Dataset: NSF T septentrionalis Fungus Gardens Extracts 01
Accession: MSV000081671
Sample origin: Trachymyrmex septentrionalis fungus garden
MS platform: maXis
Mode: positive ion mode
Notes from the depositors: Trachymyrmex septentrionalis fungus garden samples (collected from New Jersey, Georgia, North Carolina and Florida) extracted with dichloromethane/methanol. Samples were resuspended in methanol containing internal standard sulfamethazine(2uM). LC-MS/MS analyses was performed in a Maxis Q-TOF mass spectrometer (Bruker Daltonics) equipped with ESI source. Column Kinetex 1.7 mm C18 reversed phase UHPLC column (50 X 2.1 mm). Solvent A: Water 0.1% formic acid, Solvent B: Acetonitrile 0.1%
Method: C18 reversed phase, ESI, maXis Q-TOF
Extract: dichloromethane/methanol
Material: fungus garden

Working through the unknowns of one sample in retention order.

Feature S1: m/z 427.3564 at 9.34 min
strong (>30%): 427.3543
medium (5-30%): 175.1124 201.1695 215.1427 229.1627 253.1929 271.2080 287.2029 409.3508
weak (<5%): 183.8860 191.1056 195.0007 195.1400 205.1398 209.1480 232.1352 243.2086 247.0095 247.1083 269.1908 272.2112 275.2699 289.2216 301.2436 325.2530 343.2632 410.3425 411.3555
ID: The ion is C29H47O2+.

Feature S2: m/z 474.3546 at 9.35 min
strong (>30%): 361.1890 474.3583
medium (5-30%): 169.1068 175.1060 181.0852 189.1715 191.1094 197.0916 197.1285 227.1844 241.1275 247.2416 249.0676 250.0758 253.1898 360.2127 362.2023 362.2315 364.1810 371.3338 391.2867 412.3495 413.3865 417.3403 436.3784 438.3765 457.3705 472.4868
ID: Ion formula probably C29H48NO4+. This scan alone may not settle the call.

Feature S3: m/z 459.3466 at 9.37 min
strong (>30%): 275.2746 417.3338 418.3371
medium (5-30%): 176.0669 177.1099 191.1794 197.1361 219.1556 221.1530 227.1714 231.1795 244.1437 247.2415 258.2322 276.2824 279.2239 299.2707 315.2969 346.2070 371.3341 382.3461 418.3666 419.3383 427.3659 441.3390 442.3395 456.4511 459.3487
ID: The ion is C29H47O4+.

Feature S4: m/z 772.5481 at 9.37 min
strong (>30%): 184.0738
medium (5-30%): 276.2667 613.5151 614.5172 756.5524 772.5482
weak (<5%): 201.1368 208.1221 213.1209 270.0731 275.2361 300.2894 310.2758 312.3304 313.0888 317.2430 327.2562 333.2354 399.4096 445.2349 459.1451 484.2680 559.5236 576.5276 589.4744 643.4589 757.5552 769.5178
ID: Likely the lipid PC 34:3;O (C42H78NO9P, [M+H]+).
Peaks: 772.5482: C42H79NO9P+ precursor | 589.4744: C37H66O3P+ | 300.2894: C18H38NO2+ | 184.0738: C5H15NO4P+

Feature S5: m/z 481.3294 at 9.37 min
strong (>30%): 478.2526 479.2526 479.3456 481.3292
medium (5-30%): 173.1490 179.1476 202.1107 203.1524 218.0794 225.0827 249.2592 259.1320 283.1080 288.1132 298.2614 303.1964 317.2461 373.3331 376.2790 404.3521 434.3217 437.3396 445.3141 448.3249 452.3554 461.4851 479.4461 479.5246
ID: Ion formula probably C29H46NaO4+. This ion alone may not settle the call. Some main peaks are unassigned, so the spectrum may be mixed.

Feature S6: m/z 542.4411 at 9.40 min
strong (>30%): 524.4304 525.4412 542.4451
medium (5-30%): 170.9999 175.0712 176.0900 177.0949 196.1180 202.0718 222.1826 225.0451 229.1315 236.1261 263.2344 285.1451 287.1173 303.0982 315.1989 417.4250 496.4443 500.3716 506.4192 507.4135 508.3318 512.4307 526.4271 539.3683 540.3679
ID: Precursor loses H2O to 524.4304, 2 H2O to 506.4192.

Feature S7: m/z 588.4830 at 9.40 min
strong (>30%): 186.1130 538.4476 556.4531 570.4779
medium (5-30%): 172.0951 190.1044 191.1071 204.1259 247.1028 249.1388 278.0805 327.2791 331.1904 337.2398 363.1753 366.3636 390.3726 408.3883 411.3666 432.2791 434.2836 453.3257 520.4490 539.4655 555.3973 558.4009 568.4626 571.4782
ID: Ion formula probably C33H66NO7+.

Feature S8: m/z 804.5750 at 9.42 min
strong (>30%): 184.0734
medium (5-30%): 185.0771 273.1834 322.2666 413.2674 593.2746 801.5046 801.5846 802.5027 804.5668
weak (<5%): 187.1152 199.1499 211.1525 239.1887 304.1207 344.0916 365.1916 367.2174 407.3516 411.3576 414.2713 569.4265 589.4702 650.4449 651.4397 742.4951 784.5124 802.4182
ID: A weak lead: PS 37:1, C43H82NO10P, [M+H]+.
Peaks: 804.5668: C43H83NO10P+ precursor | 407.3516: C26H47O3+ | 273.1834: C18H25O2+ | 184.0734: C5H15NO4P+

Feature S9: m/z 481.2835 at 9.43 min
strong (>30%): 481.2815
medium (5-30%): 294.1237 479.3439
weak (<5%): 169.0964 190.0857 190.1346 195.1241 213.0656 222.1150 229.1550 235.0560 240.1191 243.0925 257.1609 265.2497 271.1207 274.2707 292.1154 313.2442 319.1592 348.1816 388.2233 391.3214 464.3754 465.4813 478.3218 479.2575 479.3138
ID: Ion formula probably C28H43NaO3P+. This ion alone may not settle the call.

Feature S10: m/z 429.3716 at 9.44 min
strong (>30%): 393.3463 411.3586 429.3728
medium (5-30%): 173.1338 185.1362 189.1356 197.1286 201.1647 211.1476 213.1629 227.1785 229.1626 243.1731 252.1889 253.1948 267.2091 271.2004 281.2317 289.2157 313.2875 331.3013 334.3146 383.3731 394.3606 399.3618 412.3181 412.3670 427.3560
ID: The ion is C29H49O2+.

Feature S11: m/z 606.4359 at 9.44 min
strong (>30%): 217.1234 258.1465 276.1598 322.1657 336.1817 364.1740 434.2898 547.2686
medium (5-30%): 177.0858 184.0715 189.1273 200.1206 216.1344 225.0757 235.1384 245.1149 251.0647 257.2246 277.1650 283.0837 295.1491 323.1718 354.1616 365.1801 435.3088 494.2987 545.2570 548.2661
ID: Ion formula probably C35H60NO7+.

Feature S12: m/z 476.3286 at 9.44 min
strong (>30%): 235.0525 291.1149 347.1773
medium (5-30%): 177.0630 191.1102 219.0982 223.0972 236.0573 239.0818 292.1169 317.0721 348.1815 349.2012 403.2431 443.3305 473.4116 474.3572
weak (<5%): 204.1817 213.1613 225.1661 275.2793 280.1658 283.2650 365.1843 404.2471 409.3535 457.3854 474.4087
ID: Ion formula probably C30H42N3O2+. This scan alone may not settle the call.

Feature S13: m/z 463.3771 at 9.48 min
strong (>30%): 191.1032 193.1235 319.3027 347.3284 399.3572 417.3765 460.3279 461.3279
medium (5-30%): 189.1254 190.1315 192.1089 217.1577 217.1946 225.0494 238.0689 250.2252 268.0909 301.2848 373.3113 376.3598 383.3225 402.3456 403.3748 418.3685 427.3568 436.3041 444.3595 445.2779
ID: Ion formula probably C29H51O4+. This scan alone may not settle the call. Some main peaks are unassigned, so the spectrum may be mixed.

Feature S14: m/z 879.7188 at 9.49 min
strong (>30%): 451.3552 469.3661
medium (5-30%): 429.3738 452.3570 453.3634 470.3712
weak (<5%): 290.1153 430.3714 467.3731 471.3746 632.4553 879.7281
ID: Ion formula probably C58H96NaO4+.
Peaks: 879.7281: C58H96NaO4+ precursor | 429.3738: C29H49O2+

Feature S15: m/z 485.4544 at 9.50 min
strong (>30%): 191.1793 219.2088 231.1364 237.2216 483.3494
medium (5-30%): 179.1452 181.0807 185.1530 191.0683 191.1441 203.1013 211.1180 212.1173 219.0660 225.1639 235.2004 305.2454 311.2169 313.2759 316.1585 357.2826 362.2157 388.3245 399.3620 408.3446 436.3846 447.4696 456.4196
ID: Ion formula probably C30H61O4+. This scan alone may not settle the call.

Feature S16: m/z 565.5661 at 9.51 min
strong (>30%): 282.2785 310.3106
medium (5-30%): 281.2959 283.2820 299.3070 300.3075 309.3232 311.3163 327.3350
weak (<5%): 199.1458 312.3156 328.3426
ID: Likely N-[2-(hexadecanoylamino)ethyl]octadecanamide, CCCCCCCCCCCCCCCCCC(=O)NCCNC(=O)CCCCCCCCCCCCCCC or a close isomer (C36H72N2O2, [M+H]+). Likely class: Fatty Acyls. This scan alone may not settle the call.
Peaks: 310.3106: C20H40NO+ | 282.2785: C18H36NO+ | 281.2959: C18H37N2+
Possible structures for C36H72N2O2 [M+H]+ (probability): N-[2-(hexadecanoylamino)ethyl]octadecanamide, CCCCCCCCCCCCCCCCCC(=O)NCCNC(=O)CCCCCCCCCCCCCCC: 0.74 | not listed: 0.26

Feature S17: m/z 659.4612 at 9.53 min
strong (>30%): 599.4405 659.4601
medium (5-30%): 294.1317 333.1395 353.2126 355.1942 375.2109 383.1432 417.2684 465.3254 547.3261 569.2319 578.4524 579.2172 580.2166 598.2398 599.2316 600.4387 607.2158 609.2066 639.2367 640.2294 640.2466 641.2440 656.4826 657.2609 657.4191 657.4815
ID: Ion formula probably C36H64N2NaO7+. This scan alone may not settle the call.

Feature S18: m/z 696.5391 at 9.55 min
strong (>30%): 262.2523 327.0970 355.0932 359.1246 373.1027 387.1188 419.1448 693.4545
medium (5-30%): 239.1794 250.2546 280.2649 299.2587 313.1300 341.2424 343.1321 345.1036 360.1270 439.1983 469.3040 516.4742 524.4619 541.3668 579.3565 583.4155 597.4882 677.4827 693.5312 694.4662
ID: Ion formula probably C40H74NO8+.

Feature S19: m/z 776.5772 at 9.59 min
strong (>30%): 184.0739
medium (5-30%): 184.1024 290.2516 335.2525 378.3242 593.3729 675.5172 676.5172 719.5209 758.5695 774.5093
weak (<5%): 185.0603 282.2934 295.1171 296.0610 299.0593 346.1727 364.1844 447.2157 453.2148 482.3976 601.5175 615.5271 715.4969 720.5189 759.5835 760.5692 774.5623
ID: Ion formula probably C42H83NO9P+.
Peaks: 758.5695: C42H81NO8P+ loss of H2O | 720.5189: C38H75NO9P+ loss of C4H8 | 719.5209: C39H76O9P+ loss of C3H7N | 482.3976: C25H57NO5P+ | 295.1171: C15H19O6+ | 184.0739: C5H15NO4P+
